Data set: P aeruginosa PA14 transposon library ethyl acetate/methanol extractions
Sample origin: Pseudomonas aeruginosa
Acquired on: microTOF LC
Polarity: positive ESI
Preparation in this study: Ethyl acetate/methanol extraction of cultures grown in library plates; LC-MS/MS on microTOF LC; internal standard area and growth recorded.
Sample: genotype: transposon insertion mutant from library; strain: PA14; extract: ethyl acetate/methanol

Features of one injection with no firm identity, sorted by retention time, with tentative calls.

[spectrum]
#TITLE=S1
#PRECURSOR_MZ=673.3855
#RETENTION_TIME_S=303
| 671.406 | 6 |;
| 537.219 | 10 |;
| 528.317 | 11 |;
| 527.318 | 46 | = C26H48NaO9+;
| 519.199 | 6 | = C21H36NaO13+;
| 503.245 | 62 |;
| 404.244 | 7 |;
| 391.161 | 11 |;
| 382.265 | 29 |;
| 381.263 | 98 |;
| 357.181 | 17 |;
| 334.108 | 7 |;
| 333.116 | 21 |;
| 332.145 | 6 |;
| 331.205 | 7 |;
| 316.101 | 11 |;
| 315.104 | 100 |;
| 263.052 | 15 |;
| 222.158 | 8 |;
| 221.038 | 12 |;
| 211.127 | 57 |;
| 203.018 | 7 |;
| 189.010 | 8 |;
| 177.008 | 14 |;
| 169.048 | 7 |;
| 153.057 | 7 |;
| 129.052 | 6 | = C4H10NaO3+;
| 85.028 | 10 | = C4H5O2+
Assignment: [M+Na]+ of C32H58O13; a weak lead is Rha-Rha-C10-C10, CCCCCCCC(CC(=O)O)OC(=O)CC(CCCCCCC)OC1OC(C)C(O)C(O)C1OC1OC(C)C(O)C(O)C1O or something close to it. Class: Fatty Acyls.
Ranked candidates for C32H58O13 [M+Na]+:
  Rha-Rha-C10-C10, CCCCCCCC(CC(=O)O)OC(=O)CC(CCCCCCC)OC1OC(C)C(O)C(O)C1OC1OC(C)C(O)C(O)C1O, p=62%
  CCCCCCCC(CC(=O)O)OC(=O)CC(CCCCCCC)OC1OC(C)C(O)C(OC2OC(C)C(O)C(O)C2O)C1O, p=6%
  CCCCCCCC(CC(=O)O)OC(=O)CC(CCCCCCC)OC1(OC2OC(C)C(O)C(O)C2O)COC(C)C(O)C1O, p=5%
  CCCCCC(C)C(CC(=O)O)OC(=O)CC(OC1OC(C)C(O)C(O)C1OC1OC(C)C(O)C(O)C1O)C(C)CCCCC, p=4%
  something else, p=23%

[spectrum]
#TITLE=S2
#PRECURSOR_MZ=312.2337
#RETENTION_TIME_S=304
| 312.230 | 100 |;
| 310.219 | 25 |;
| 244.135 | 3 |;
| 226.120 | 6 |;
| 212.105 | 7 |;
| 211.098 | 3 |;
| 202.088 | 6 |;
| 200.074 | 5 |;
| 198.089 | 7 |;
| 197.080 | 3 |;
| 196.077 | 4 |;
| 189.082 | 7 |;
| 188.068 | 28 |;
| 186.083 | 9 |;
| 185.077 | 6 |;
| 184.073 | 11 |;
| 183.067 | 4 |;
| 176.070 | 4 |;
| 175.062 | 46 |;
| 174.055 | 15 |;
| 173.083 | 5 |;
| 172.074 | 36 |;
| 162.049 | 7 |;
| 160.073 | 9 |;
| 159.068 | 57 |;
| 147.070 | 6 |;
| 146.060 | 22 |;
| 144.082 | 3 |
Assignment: Best ion formula, uncertain: C21H30NO+. A better scan would help confirm this.

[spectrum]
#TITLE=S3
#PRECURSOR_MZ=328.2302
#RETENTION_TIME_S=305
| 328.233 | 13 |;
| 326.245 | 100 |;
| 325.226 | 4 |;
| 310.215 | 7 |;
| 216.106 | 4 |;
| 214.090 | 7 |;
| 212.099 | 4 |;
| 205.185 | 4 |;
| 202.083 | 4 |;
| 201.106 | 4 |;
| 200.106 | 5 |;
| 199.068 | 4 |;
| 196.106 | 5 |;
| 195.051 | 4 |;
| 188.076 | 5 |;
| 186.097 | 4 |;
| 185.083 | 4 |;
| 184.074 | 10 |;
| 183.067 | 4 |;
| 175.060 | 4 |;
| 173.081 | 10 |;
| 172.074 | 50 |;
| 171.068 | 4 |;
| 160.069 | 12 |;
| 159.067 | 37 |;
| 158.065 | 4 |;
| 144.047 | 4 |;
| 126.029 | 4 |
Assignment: Best ion formula, uncertain: C21H30NO2+. A better scan would help confirm this. Some main peaks are unassigned, so the spectrum may be mixed.

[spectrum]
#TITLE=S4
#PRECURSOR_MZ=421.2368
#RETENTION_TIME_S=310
| 421.234 | 86 | = C18H39NaO7P+ (precursor);
| 376.974 | 7 |;
| 333.121 | 9 |;
| 329.177 | 5 |;
| 323.146 | 9 |;
| 322.145 | 23 |;
| 321.142 | 100 | = C12H27NaO6P+;
| 292.982 | 5 |;
| 290.011 | 5 |;
| 289.005 | 13 |;
| 288.201 | 7 |;
| 286.990 | 5 |;
| 273.979 | 5 |;
| 265.079 | 8 | = C8H19NaO6P+;
| 263.106 | 8 |;
| 248.016 | 7 |;
| 240.189 | 5 |;
| 233.957 | 8 |;
| 221.053 | 47 |;
| 211.079 | 7 |;
| 205.002 | 9 |;
| 203.045 | 14 |;
| 197.050 | 6 |;
| 192.973 | 5 |;
| 164.983 | 8 |;
| 146.982 | 56 | = C2H5NaO4P+;
| 131.964 | 8 |;
| 101.059 | 12 | = C5H9O2+
Assignment: Tentatively Tri(butoxyethyl)phosphate, CCCCOCCOP(=O)(OCCOCCCC)OCCOCCCC (C18H39O7P, [M+Na]+). A better scan would help confirm this.
Ranked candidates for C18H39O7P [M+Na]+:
  Tri(butoxyethyl)phosphate, CCCCOCCOP(=O)(OCCOCCCC)OCCOCCCC, p=69%
  something else, p=31%

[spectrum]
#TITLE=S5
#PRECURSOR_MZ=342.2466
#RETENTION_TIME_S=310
| 342.242 | 100 | = C22H32NO2+ (precursor);
| 340.227 | 44 |;
| 324.231 | 18 | = C22H30NO+ loss of H2O;
| 266.144 | 5 |;
| 258.153 | 5 |;
| 256.128 | 4 |;
| 252.142 | 5 |;
| 244.131 | 5 | = C15H18NO2+ loss of C7H14;
| 230.115 | 7 | = C14H16NO2+;
| 227.087 | 4 |;
| 226.117 | 4 |;
| 224.114 | 6 |;
| 214.109 | 4 |;
| 212.102 | 5 |;
| 201.086 | 5 |;
| 199.095 | 5 |;
| 198.092 | 21 | = C13H12NO+;
| 196.081 | 10 |;
| 188.071 | 14 | = C11H10NO2+;
| 186.083 | 17 |;
| 184.079 | 8 |;
| 183.068 | 5 |;
| 176.070 | 12 | = C10H10NO2+;
| 175.057 | 6 |;
| 172.078 | 30 |;
| 162.054 | 11 | = C9H8NO2+;
| 159.068 | 55 |;
| 158.059 | 5 | = C10H8NO+
Assignment: Best ion formula, uncertain: C22H32NO2+. A better scan would help confirm this.

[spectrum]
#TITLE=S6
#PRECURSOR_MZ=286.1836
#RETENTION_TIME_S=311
| 286.180 | 100 | = C18H24NO2+ (precursor);
| 284.327 | 27 |;
| 258.095 | 2 |;
| 244.144 | 2 |;
| 230.132 | 2 |;
| 229.127 | 3 |;
| 214.103 | 3 |;
| 202.083 | 3 |;
| 201.068 | 3 |;
| 200.071 | 13 | = C12H10NO2+ loss of C6H14;
| 198.089 | 2 |;
| 192.055 | 3 |;
| 189.071 | 12 |;
| 188.070 | 15 | = C11H10NO2+ loss of C7H14;
| 187.059 | 9 |;
| 186.055 | 68 | = C11H8NO2+;
| 184.077 | 3 | = C12H10NO+;
| 183.058 | 3 |;
| 177.071 | 3 |;
| 175.061 | 55 |;
| 174.051 | 9 |;
| 172.074 | 4 | = C11H10NO+;
| 147.066 | 6 |;
| 146.060 | 9 | = C9H8NO+;
| 137.005 | 2 |;
| 133.087 | 4 |;
| 132.042 | 4 |;
| 115.024 | 3 |
Assignment: C18H24NO2+; most likely C18H23NO2 as [M+H]+. No structure assigned. A better scan would help confirm this.
Ranked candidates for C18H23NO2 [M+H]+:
  1-hydroxy-2-(non-1-en-1-yl)quinolin-4-one, CCCCCCCC=Cc1cc(=O)c2ccccc2n1O, p=27%
  CCCCCCCC=Cc1[nH]c2ccccc2c(=O)c1O (in silico), p=5%
  something else, p=68%

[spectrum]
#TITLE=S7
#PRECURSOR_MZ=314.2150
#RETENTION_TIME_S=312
| 314.212 | 100 | = C20H28NO2+ (precursor);
| 312.204 | 12 |;
| 245.107 | 5 |;
| 224.109 | 4 |;
| 221.111 | 5 |;
| 202.112 | 4 |;
| 189.073 | 13 |;
| 188.070 | 26 | = C11H10NO2+;
| 186.052 | 9 |;
| 185.078 | 5 |;
| 176.066 | 8 |;
| 175.061 | 44 |;
| 174.052 | 25 |;
| 172.082 | 4 |;
| 170.083 | 4 |;
| 169.077 | 5 |;
| 162.983 | 4 |;
| 162.049 | 3 |;
| 160.075 | 4 |;
| 159.069 | 26 |;
| 148.067 | 3 |;
| 147.066 | 5 |;
| 146.058 | 9 | = C9H8NO+;
| 130.067 | 4 |;
| 128.986 | 3 |;
| 118.065 | 3 | = C8H8N+;
| 111.120 | 3 |;
| 106.066 | 3 | = C7H8N+
Assignment: C20H28NO2+; most likely C20H27NO2 as [M+H]+. No structure assigned. A better scan would help confirm this.
Ranked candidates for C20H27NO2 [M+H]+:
  1-hydroxy-2-[(Z)-undec-4-enyl]quinolin-4-one, CCCCCCC=CCCCc1cc(=O)c2ccccc2n1O, p=18%
  CCCCCCC=CCCCc1[nH]c2ccccc2c(=O)c1O (in silico), p=3%
  something else, p=79%

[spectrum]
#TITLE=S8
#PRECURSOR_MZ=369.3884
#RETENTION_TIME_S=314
| 367.322 | 5 |;
| 326.328 | 10 |;
| 325.322 | 10 | = C20H41N2O+ loss of C3H8;
| 324.327 | 100 | = C21H42NO+ loss of C2H7N;
| 315.118 | 5 |;
| 283.267 | 4 |;
| 256.122 | 5 |;
| 243.093 | 4 |;
| 213.056 | 5 |;
| 212.062 | 5 |;
| 211.088 | 5 |;
| 202.183 | 7 |;
| 201.160 | 5 |;
| 183.055 | 4 |;
| 171.005 | 5 |;
| 169.036 | 5 |;
| 167.003 | 5 |;
| 159.004 | 4 |;
| 142.160 | 11 | = C9H20N+;
| 95.083 | 6 |
Assignment: [M+H]+ of C23H48N2O; probably Stearamidopropyl dimethylamine, CCCCCCCCCCCCCCCCCC(=O)NCCCN(C)C or a near isomer. A better scan would help confirm this.
Ranked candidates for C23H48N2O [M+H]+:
  Stearamidopropyl dimethylamine, CCCCCCCCCCCCCCCCCC(=O)NCCCN(C)C, p=72%
  something else, p=28%

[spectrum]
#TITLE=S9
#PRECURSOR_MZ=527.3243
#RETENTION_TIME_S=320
| 527.318 | 100 | = C26H48NaO9+ (precursor);
| 453.242 | 7 | = C22H38NaO8+ loss of C4H10O;
| 411.191 | 5 |;
| 401.212 | 4 |;
| 391.157 | 4 |;
| 382.271 | 9 |;
| 381.258 | 73 | = C20H38NaO5+;
| 359.183 | 4 |;
| 358.183 | 10 |;
| 357.184 | 69 |;
| 342.081 | 8 |;
| 318.135 | 7 |;
| 312.288 | 10 |;
| 301.145 | 7 |;
| 270.178 | 5 |;
| 268.176 | 7 |;
| 263.116 | 4 |;
| 255.226 | 8 |;
| 252.150 | 5 |;
| 249.032 | 4 |;
| 212.139 | 12 |;
| 211.130 | 32 |;
| 194.020 | 5 |;
| 179.135 | 5 |;
| 166.057 | 4 |;
| 129.102 | 5 |;
| 129.052 | 4 | = C4H10NaO3+;
| 119.086 | 4 | = C9H11+
Assignment: [M+Na]+ of C26H48O9; a weak lead is Rha-C10-C10, CCCCCCCC(CC(=O)O)OC(=O)CC(CCCCCCC)OC1OC(C)C(O)C(O)C1O or something close to it. A better scan would help confirm this.
Ranked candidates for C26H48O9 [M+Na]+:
  Rha-C10-C10, CCCCCCCC(CC(=O)O)OC(=O)CC(CCCCCCC)OC1OC(C)C(O)C(O)C1O, p=66%
  CCCCCCCCC(OC(=O)CC(CCCCCCC)OC1OC(C)C(O)C(O)C1O)C(=O)O, p=3%
  something else, p=31%

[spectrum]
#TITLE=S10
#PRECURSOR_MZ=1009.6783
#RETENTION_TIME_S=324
| 361.280 | 1 |;
| 360.286 | 3 |;
| 359.279 | 15 | = C20H39O5+;
| 342.272 | 3 |;
| 341.269 | 12 | = C20H37O4+;
| 323.260 | 2 |;
| 293.123 | 10 | = C12H21O8+;
| 276.114 | 1 |;
| 275.112 | 5 | = C12H19O7+;
| 257.103 | 3 |;
| 240.103 | 1 |;
| 239.090 | 5 | = C12H15O5+;
| 213.075 | 1 |;
| 201.078 | 1 |;
| 190.151 | 3 |;
| 189.148 | 31 | = C10H21O3+;
| 172.141 | 9 |;
| 171.138 | 100 | = C10H19O2+;
| 154.131 | 5 |;
| 153.127 | 56 | = C10H17O+;
| 153.053 | 2 |;
| 147.065 | 2 |;
| 135.118 | 8 | = C10H15+;
| 129.054 | 3 |;
| 125.130 | 1 |;
| 111.047 | 2 |;
| 85.026 | 1 |
Assignment: [2M+H]+ of C26H48O9; a weak lead is Rha-C10-C10, CCCCCCCC(CC(=O)O)OC(=O)CC(CCCCCCC)OC1OC(C)C(O)C(O)C1O or something close to it. Another ion of the same compound would help confirm this.

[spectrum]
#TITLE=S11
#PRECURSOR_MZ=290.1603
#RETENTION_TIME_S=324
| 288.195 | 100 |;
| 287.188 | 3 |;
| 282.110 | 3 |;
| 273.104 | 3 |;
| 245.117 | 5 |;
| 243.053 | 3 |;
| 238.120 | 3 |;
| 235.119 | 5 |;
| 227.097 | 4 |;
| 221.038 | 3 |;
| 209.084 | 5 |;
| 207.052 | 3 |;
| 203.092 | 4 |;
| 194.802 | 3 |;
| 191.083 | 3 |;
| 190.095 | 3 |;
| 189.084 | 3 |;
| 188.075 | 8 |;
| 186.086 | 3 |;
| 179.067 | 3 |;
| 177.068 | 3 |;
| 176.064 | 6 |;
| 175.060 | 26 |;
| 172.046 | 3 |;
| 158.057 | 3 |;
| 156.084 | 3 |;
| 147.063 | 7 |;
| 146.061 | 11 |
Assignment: Best ion formula, uncertain: C14H20N5O2+. Some main peaks are unassigned, so the spectrum may be mixed.

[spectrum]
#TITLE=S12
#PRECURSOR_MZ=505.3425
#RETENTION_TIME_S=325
| 189.144 | 2 |;
| 172.144 | 3 |;
| 171.138 | 55 | = C10H19O2+;
| 154.131 | 15 |;
| 153.127 | 100 | = C10H17O+;
| 136.119 | 2 |;
| 135.117 | 33 | = C10H15+;
| 111.113 | 3 |;
| 109.101 | 2 |;
| 107.085 | 5 | = C8H11+;
| 97.066 | 4 | = C6H9O+;
| 95.085 | 4 |;
| 93.069 | 1 |;
| 81.067 | 1 |;
| 71.050 | 1 |
Assignment: [M+H]+ of C26H48O9; probably Rha-C10-C10, CCCCCCCC(CC(=O)O)OC(=O)CC(CCCCCCC)OC1OC(C)C(O)C(O)C1O or a near isomer.
Ranked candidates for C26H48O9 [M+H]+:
  Rha-C10-C10, CCCCCCCC(CC(=O)O)OC(=O)CC(CCCCCCC)OC1OC(C)C(O)C(O)C1O, p=80%
  something else, p=20%

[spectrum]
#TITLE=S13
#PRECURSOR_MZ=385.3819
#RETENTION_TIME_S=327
| 382.377 | 4 |;
| 382.128 | 5 |;
| 326.328 | 6 |;
| 325.327 | 22 |;
| 324.747 | 3 |;
| 324.326 | 100 | = C21H42NO+ loss of C2H7NO;
| 322.717 | 3 |;
| 282.238 | 4 |;
| 252.099 | 5 |;
| 236.068 | 4 |;
| 221.057 | 5 |;
| 219.015 | 3 |;
| 200.113 | 4 |;
| 171.139 | 5 | = C10H19O2+;
| 163.146 | 6 | = C12H19+;
| 153.128 | 5 | = C10H17O+;
| 95.083 | 8 |
Assignment: Best ion formula, uncertain: C23H49N2O2+. A better scan would help confirm this.
Ranked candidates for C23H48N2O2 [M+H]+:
  N,N-dimethyl-3-(octadecanoylamino)propan-1-amine oxide, CCCCCCCCCCCCCCCCCC(=O)NCCC[N+](C)(C)[O-], p=31%
  something else, p=69%

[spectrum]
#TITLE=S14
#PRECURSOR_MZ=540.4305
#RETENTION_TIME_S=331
| 540.428 | 16 | = C31H58NO6+ (precursor);
| 531.256 | 7 |;
| 425.228 | 5 |;
| 396.299 | 6 |;
| 395.269 | 11 |;
| 371.192 | 5 |;
| 367.371 | 5 |;
| 366.333 | 8 | = C23H44NO2+;
| 343.390 | 5 |;
| 341.325 | 19 |;
| 340.321 | 100 | = C21H42NO2+;
| 326.346 | 7 |;
| 300.304 | 5 |;
| 288.190 | 5 |;
| 284.274 | 9 |;
| 284.168 | 5 |;
| 283.265 | 46 | = C18H35O2+;
| 271.179 | 5 |;
| 251.118 | 6 |;
| 239.242 | 6 |;
| 225.141 | 5 |;
| 211.125 | 8 |;
| 128.112 | 5 |;
| 115.038 | 5 | = C5H7O3+;
| 109.101 | 6 | = C8H13+;
| 102.091 | 10 | = C5H12NO+;
| 84.078 | 12 |;
| 81.073 | 5 |
Assignment: C31H58NO6+; most likely C31H57NO6 as [M+H]+. No structure assigned. A better scan would help confirm this.
Ranked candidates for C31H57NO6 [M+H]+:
  CCCCCCCCCCCCCCCC(=O)OCCN1C(C)(C)CC(OC(=O)CCC(=O)O)CC1(C)C (in silico), p=18%
  something else, p=82%

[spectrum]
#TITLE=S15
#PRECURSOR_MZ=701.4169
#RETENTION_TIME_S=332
| 701.408 | 100 | = C34H62NaO13+ (precursor);
| 557.356 | 5 |;
| 556.362 | 9 |;
| 555.354 | 29 |;
| 531.274 | 13 |;
| 504.247 | 7 |;
| 503.245 | 27 |;
| 410.290 | 18 |;
| 409.297 | 62 |;
| 395.906 | 6 |;
| 391.152 | 5 |;
| 357.202 | 8 |;
| 341.280 | 5 |;
| 333.120 | 9 | = C14H21O9+;
| 323.173 | 5 | = C14H27O8+;
| 317.113 | 5 |;
| 316.108 | 10 |;
| 315.106 | 44 |;
| 239.163 | 6 |;
| 212.136 | 5 |;
| 201.070 | 5 | = C16H9+;
| 191.022 | 5 |;
| 171.164 | 5 |;
| 169.044 | 8 |;
| 138.059 | 5 |;
| 129.052 | 13 | = C4H10NaO3+;
| 87.044 | 5 | = C4H7O2+;
| 86.036 | 5 |
Assignment: [M+Na]+ of C34H62O13; a weak lead is CCCCCCCCCC(CC(=O)O)OC(=O)CC(CCCCCCC)OC1OC(C)C(O)C(O)C1OC1OC(C)C(O)C(O)C1O or something close to it. Class: Fatty Acyls.
Ranked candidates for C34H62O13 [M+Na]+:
  CCCCCCCCCC(CC(=O)O)OC(=O)CC(CCCCCCC)OC1OC(C)C(O)C(O)C1OC1OC(C)C(O)C(O)C1O, p=38%
  something else, p=62%

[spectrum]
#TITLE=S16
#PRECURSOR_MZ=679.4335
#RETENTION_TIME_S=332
| 294.128 | 9 |;
| 293.125 | 10 | = C12H21O8+;
| 275.106 | 8 | = C19H15O2+;
| 257.104 | 14 | = C12H17O6+;
| 239.095 | 10 |;
| 217.173 | 7 |;
| 201.076 | 9 | = C9H13O5+;
| 199.167 | 95 | = C12H23O2+;
| 195.060 | 8 |;
| 182.158 | 7 |;
| 181.157 | 100 | = C12H21O+;
| 172.144 | 7 |;
| 171.135 | 53 |;
| 171.065 | 10 | = C8H11O4+;
| 164.152 | 10 |;
| 163.149 | 34 | = C12H19+;
| 154.129 | 7 |;
| 153.127 | 94 | = C10H17O+;
| 153.055 | 7 | = C8H9O3+;
| 147.063 | 10 | = C6H11O4+;
| 135.116 | 16 | = C10H15+;
| 129.057 | 11 |;
| 109.099 | 12 | = C8H13+;
| 107.085 | 9 | = C8H11+;
| 97.063 | 7 | = C6H9O+;
| 95.085 | 7 | = C7H11+;
| 93.069 | 7 | = C7H9+;
| 85.028 | 8 | = C4H5O2+
Assignment: [M+H]+ of C34H62O13; a weak lead is CCCCCCCCCC(CC(=O)OC(CCCCCCC)CC(=O)O)OC1OC(C)C(O)C(O)C1OC1OC(C)C(O)C(O)C1O or something close to it. Class: Fatty Acyls.
Ranked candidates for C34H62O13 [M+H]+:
  CCCCCCCCCC(CC(=O)OC(CCCCCCC)CC(=O)O)OC1OC(C)C(O)C(O)C1OC1OC(C)C(O)C(O)C1O, p=17%
  CCCCCCCCCC(CC(=O)O)OC(=O)CC(CCCCCCC)OC1OC(C)C(O)C(O)C1OC1OC(C)C(O)C(O)C1O, p=14%
  something else, p=69%

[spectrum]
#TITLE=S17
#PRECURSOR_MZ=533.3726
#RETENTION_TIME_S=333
| 530.343 | 12 |;
| 402.311 | 9 |;
| 344.324 | 9 |;
| 336.188 | 8 |;
| 287.175 | 9 |;
| 268.176 | 9 |;
| 199.169 | 19 | = C12H23O2+;
| 191.110 | 8 |;
| 182.159 | 8 |;
| 181.159 | 37 | = C12H21O+;
| 179.141 | 23 | = C12H19O+;
| 171.137 | 33 | = C10H19O2+;
| 163.149 | 28 | = C12H19+;
| 161.131 | 44 | = C12H17+;
| 153.128 | 100 | = C10H17O+;
| 150.052 | 9 |;
| 141.086 | 8 |;
| 139.147 | 9 | = C10H19+;
| 137.128 | 17 |;
| 136.117 | 10 |;
| 135.121 | 12 |;
| 121.101 | 7 | = C9H13+;
| 115.079 | 16 |;
| 111.118 | 9 | = C8H15+;
| 105.104 | 9 |;
| 97.071 | 8 |;
| 93.067 | 9 |;
| 69.069 | 8 | = C5H9+
Assignment: Best ion formula, uncertain: C28H53O9+.
Ranked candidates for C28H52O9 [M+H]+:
  CCCCCCCCCC(CC(=O)O)OC(=O)CC(CCCCCCC)OC1OC(C)C(O)C(O)C1O, p=30%
  CCCCCCCCCC(CC(=O)OC(CCCCCCC)CC(=O)O)OC1OC(C)C(O)C(O)C1O, p=11%
  something else, p=59%

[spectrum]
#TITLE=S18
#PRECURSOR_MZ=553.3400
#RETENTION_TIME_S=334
| 551.339 | 16 |;
| 488.392 | 18 |;
| 473.358 | 22 |;
| 462.296 | 18 |;
| 409.289 | 59 | = C22H42NaO5+;
| 408.279 | 26 |;
| 407.276 | 72 | = C22H40NaO5+;
| 386.212 | 20 |;
| 385.223 | 16 |;
| 358.194 | 18 |;
| 357.183 | 98 |;
| 354.342 | 36 |;
| 352.698 | 17 |;
| 339.245 | 16 |;
| 277.216 | 17 |;
| 270.181 | 51 |;
| 257.102 | 20 |;
| 250.169 | 17 |;
| 239.163 | 46 |;
| 231.148 | 17 |;
| 213.140 | 17 |;
| 212.133 | 33 |;
| 211.128 | 100 | = C10H20NaO3+;
| 206.053 | 20 |;
| 187.050 | 17 |;
| 181.167 | 16 |;
| 169.040 | 22 |;
| 145.096 | 16 |
Assignment: C28H50NaO9+; most likely C28H50O9 as [M+Na]+. No structure assigned. Class: Fatty Acyls. A better scan would help confirm this.
Ranked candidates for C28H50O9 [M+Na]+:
  CCCCCCC=CCC(CC(=O)OC(CCCCCCC)CC(=O)O)OC1OC(C)C(O)C(O)C1O, p=16%
  CCCCCCCC=CC(CC(=O)O)OC(=O)CC(CCCCCCC)OC1OC(C)C(O)C(O)C1O (in silico), p=5%
  something else, p=79%

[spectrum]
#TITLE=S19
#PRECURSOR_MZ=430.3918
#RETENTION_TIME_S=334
| 426.823 | 5 |;
| 383.224 | 4 |;
| 352.234 | 3 |;
| 312.291 | 12 | = C19H38NO2+;
| 311.294 | 100 | = C20H39O2+;
| 294.708 | 4 |;
| 286.181 | 3 |;
| 285.244 | 4 |;
| 259.325 | 3 |;
| 245.034 | 4 |;
| 235.970 | 4 |;
| 223.108 | 4 |;
| 211.107 | 6 |;
| 205.039 | 4 |;
| 187.025 | 11 |;
| 186.094 | 3 |;
| 110.102 | 4 |
Assignment: [M]+ of C25H52NO4; a weak lead is bis(2-hydroxyethyl)-methyl-(2-octadecanoyloxyethyl)azanium, CCCCCCCCCCCCCCCCCC(=O)OCC[N+](C)(CCO)CCO or something close to it. A better scan would help confirm this.
Ranked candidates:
  bis(2-hydroxyethyl)-methyl-(2-octadecanoyloxyethyl)azanium, CCCCCCCCCCCCCCCCCC(=O)OCC[N+](C)(CCO)CCO as [M]+, p=54%
  2-(2-prop-2-enoxyethoxy)ethyl octadecanoate, C=CCOCCOCCOC(=O)CCCCCCCCCCCCCCCCC as [M+NH4]+, p=3%
  2-[2-[2-(methylamino)ethoxy]ethoxy]ethyl octadecanoate, CCCCCCCCCCCCCCCCCC(=O)OCCOCCOCCNC as [M+H]+, p=3%
  something else, p=40%
